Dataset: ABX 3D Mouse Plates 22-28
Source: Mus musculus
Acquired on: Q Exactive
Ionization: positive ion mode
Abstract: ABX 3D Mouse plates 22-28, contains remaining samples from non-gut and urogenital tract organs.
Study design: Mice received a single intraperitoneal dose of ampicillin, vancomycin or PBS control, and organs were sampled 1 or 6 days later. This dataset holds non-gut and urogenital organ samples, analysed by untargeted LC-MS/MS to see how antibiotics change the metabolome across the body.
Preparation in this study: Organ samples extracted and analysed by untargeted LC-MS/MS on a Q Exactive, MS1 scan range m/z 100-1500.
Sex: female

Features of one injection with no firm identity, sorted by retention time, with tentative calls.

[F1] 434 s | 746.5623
78.0173|0.025
87.0441|0.107 C4H7O2+
89.0596|1.000 C4H9O2+
90.0630|0.029
91.9089|0.028
133.0858|0.535 C6H13O3+
177.1120|0.156 C8H17O4+
178.0308|0.024
179.8740|0.027
184.0731|0.180 C9H12O4+•
358.6875|0.026
445.7801|0.034
515.3782|0.028
Call: Ion formula probably C37H80NO13+. Estimated probability 0.66.
Candidates for C37H76O13 [M+NH4]+, with the chance of each: CCCCCCCCCCCCCOCCOCCOCCOCCOCCOCCOCCOCCOCCOCCOCCOCCO (0.16); CCCCCCCCCCCC(C)OCCOCCOCCOCCOCCOCCOCCOCCOCCOCCOCCOCCO (in silico) (0.06); not listed (0.78)

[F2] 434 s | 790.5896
81.0702|0.047 C6H9+
87.0438|0.097 C4H7O2+
89.0597|1.000 C4H9O2+
133.0859|0.478 C6H13O3+
177.1120|0.204 C8H17O4+
184.0736|0.232 C9H12O4+•
206.2622|0.062
708.5092|0.061
760.1316|0.060
Call: Ion formula probably C39H84NO14+. Estimated probability 0.58.
Candidates for C39H80O14 [M+NH4]+, with the chance of each: CCCCCCCCCCCCCOCCOCCOCCOCCOCCOCCOCCOCCOCCOCCOCCOCCOCCO (0.47); not listed (0.53)

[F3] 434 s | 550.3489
57.0339|0.072 C3H5O+
63.9942|0.038
85.0284|0.709 C4H5O2+
159.0652|1.000 C7H11O4+
251.7799|0.057
294.3157|0.187 C20H40N+
392.2929|0.323 C20H43NO4P+
527.0966|0.055
Call: A weak lead: PE O-22:2;O, C27H52NO8P, [M+H]+. Estimated probability 0.84.

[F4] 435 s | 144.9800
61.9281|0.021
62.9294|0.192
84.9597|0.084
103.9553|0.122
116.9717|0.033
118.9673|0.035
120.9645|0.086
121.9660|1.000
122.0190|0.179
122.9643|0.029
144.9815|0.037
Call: Likely inorganic or metal-containing ion. Estimated probability 0.80.

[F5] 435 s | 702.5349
87.0439|0.080 C4H7O2+
89.0596|1.000 C4H9O2+
133.0857|0.549 C6H13O3+
177.1113|0.117 C8H17O4+
Call: Ion formula probably C35H76NO12+. Estimated probability 0.58.
Candidates for C35H72O12 [M+NH4]+, with the chance of each: CCCCCCCCCCCCCOCCOCCOCCOCCOCCOCCOCCOCCOCCOCCOCCO (0.41); not listed (0.59)

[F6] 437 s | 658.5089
87.0440|0.065 C4H7O2+
89.0596|1.000 C4H9O2+
133.0857|0.599 C6H13O3+
177.1119|0.140 C8H17O4+
221.1379|0.032
459.2793|0.050 C20H43O11+
Call: Likely formula C33H68O11 ([M+NH4]+, ion C33H72NO11+). Estimated probability 0.78.
Candidates for C33H68O11 [M+NH4]+, with the chance of each: C13-Alcohol-10-ethoxylate, CCCCCCCCCCCCCOCCOCCOCCOCCOCCOCCOCCOCCOCCOCCO (0.23); CCCCCCCCCCCC(C)OCCOCCOCCOCCOCCOCCOCCOCCOCCOCCO (0.20); CC(C)CCCCCCCCCCOCCOCCOCCOCCOCCOCCOCCOCCOCCOCCO (0.05); not listed (0.52)

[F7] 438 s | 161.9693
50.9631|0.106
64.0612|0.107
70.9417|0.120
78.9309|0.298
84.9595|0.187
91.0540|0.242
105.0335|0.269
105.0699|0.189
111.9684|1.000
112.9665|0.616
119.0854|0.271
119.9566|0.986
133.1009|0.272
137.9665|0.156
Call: Likely inorganic or metal-containing ion. Estimated probability 0.80.

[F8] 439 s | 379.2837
67.0545|0.302 C5H7+
81.0699|0.330 C6H9+
93.0697|0.321 C7H9+
95.0853|0.354 C7H11+
105.0696|0.310 C8H9+
107.0855|0.292 C8H11+
119.0851|0.412 C9H11+
121.1008|0.496 C9H13+
133.1010|0.420 C10H13+
147.1166|0.288 C11H15+
171.1164|0.347 C13H15+
175.1479|0.285 C13H19+
185.1320|0.315 C14H17+
203.1790|0.526 C15H23+
245.2261|0.330 C18H29+
269.2257|0.680 C20H29+
287.2361|1.000 C20H31O+ (C3H8O3 lost)
379.2840|0.776 precursor
Call: Likely formula C23H38O4 ([M+H]+, ion C23H39O4+). Estimated probability 0.99.

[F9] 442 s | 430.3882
85.0283|0.041 C4H5O2+
139.0549|0.036
140.0276|0.034
311.2576|0.050
311.2934|1.000 C20H39O2+
312.2973|0.150
336.2921|0.039
430.3877|0.243 precursor
Call: Ion formula probably C25H52NO4+. Estimated probability 0.87.
Candidates for C25H52NO4 [M]+, with the chance of each: bis(2-hydroxyethyl)-methyl-(2-octadecanoyloxyethyl)azanium, CCCCCCCCCCCCCCCCCC(=O)OCC[N+](C)(CCO)CCO (0.45); not listed (0.55)

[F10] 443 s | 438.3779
87.0890|0.023
89.0596|1.000
133.0857|0.669
151.0964|0.041 C6H15O4+
159.0683|0.027
177.1116|0.050
239.1486|0.619 C10H23O6+
240.1509|0.030
277.1217|0.026
Call: Likely formula C23H48O6 ([M+NH4]+, ion C23H52NO6+). Estimated probability 0.90.
Candidates for C23H48O6 [M+NH4]+, with the chance of each: 2-[2-[2-[2-(2-tridecoxyethoxy)ethoxy]ethoxy]ethoxy]ethanol, CCCCCCCCCCCCCOCCOCCOCCOCCOCCO (0.13); CCCCCCCCCCCC(C)OCCOCCOCCOCCOCCO (in silico) (0.08); CCCCCCCC(CCCCC)OCCOCCOCCOCCOCCO (0.03); not listed (0.76)

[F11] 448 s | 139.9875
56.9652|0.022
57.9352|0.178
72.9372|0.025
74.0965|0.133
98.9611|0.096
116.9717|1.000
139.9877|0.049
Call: Likely inorganic or metal-containing ion. This scan alone may not settle the call. Estimated probability 0.78.

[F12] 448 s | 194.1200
58.0655|0.187 C3H8N+
71.9520|0.035
89.0597|0.100
107.0488|0.030 C7H7O+ (C4H9NO lost)
111.9679|0.026
112.9665|0.032
112.9781|0.021
135.0437|0.666 C8H7O2+ (C3H9N lost)
136.0471|0.030
148.9767|0.033
194.1171|1.000 precursor
Call: Likely formula C11H15NO2 ([M+H]+, ion C11H16NO2+). Estimated probability 0.86.
Candidates for C11H15NO2 [M+H]+, with the chance of each: Butyl 4-aminobenzoate, CCCCOC(=O)c1ccc(N)cc1 (0.35); pentyl pyridine-4-carboxylate, CCCCCOC(=O)c1ccncc1 (0.04); not listed (0.61)

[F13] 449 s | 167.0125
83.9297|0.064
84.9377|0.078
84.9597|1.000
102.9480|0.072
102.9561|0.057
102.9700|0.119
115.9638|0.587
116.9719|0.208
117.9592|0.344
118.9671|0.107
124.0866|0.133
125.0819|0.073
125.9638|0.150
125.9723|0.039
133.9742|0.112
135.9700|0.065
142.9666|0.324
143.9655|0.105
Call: Likely inorganic or metal-containing ion. Estimated probability 0.80.

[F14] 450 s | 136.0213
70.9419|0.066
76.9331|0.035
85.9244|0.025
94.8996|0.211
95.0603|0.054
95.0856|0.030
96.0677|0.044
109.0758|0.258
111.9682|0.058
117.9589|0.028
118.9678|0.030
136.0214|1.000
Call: Likely inorganic or metal-containing ion. Estimated probability 0.80.

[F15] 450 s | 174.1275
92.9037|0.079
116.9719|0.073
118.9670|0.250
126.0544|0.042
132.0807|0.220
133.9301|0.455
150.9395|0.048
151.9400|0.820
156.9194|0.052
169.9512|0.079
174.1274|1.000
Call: Ion formula probably C12H16N+. This scan alone may not settle the call. Much of the strong signal is not assigned to this ion.
